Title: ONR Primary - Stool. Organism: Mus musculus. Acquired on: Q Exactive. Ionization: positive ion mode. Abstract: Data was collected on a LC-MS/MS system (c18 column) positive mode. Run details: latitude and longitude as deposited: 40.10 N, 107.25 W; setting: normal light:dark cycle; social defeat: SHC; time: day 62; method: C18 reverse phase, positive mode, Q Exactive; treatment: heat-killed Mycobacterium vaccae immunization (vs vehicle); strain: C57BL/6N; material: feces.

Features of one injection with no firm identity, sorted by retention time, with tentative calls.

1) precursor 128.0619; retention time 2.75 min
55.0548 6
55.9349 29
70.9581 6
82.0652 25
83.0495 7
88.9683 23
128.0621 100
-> Likely inorganic or metal-containing ion. A better scan would help confirm this.

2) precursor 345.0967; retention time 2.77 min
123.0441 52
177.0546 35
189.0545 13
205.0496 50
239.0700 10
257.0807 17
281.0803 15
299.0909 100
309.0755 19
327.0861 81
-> The ion is C18H17O7+. A better scan would help confirm this.
Peaks: 123.0441 C7H7O2+ | 177.0546 C10H9O3+ | 189.0545 C11H9O3+ | 205.0496 C11H9O4+ | 239.0700 C15H11O3+ | 257.0807 C15H13O4+ (loss of C3H4O3) | 281.0803 C17H13O4+ (loss of CH2O2 + H2O) | 299.0909 C17H15O5+ (loss of CH2O2) | 309.0755 C18H13O5+ (loss of 2 H2O) | 327.0861 C18H15O6+ (loss of H2O)

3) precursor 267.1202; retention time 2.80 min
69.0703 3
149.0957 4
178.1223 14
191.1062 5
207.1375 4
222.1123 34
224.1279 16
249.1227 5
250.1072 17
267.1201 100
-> Low-mass fragments fit 69.0703 C5H9+.

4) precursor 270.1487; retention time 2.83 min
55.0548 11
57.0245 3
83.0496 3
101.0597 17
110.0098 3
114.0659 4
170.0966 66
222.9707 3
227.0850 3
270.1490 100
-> Ion C17H20NO2+, likely [M]+ of C17H20NO2; structure open.
Chance of each structure for C17H20NO2 [M]+: O=C(O)CCCC[n+]1ccc(Cc2ccccc2)cc1 (in silico) 0.09 | O=C(O)CCCC[n+]1cccc(Cc2ccccc2)c1 (in silico) 0.08 | not listed 0.83
Peaks: 55.0548 C4H7+ | 83.0496 C5H7O+ | 101.0597 C5H9O2+ | 170.0966 C12H12N+ | 270.1490 C17H20NO2+ precursor

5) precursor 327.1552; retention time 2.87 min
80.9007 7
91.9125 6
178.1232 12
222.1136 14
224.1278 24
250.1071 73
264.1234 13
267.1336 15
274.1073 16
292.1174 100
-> Best ion formula, uncertain: C15H23N2O6+.
Peaks: 178.1232 C11H16NO+ | 224.1278 C12H18NO3+ | 250.1071 C13H16NO4+ (loss of C2H7NO2) | 264.1234 C14H18NO4+ (loss of CH5NO2) | 267.1336 C13H19N2O4+ (loss of C2H4O2) | 274.1073 C15H16NO4+ (loss of 2 H2O + NH3) | 292.1174 C15H18NO5+ (loss of H2O + NH3)

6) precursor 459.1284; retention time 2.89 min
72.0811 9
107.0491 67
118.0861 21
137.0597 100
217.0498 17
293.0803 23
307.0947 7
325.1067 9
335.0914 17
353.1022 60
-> Low-mass fragments fit 118.0861 C5H12NO2+, 107.0491 C7H7O+, 72.0811 C4H10N+.

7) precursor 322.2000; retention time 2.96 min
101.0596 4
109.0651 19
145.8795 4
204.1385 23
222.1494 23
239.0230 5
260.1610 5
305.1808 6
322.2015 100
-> Low-mass fragments fit 109.0651 C7H9O+, 101.0596 C5H9O2+. Ranked ion formulas (unconfirmed): C18H28NO4+ (64% of fragment height).

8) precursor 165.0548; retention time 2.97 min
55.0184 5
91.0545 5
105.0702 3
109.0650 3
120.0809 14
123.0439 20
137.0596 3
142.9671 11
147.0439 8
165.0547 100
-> Precursor loses H2O to 147.0439, CO to 137.0596, C2H2O to 123.0439, C2H2O3 to 91.0545. Low-mass fragments fit 123.0439 C7H7O2+, 109.0650 C7H9O+, 105.0702 C8H9+, 91.0545 C7H7+, 55.0184 C3H3O+.
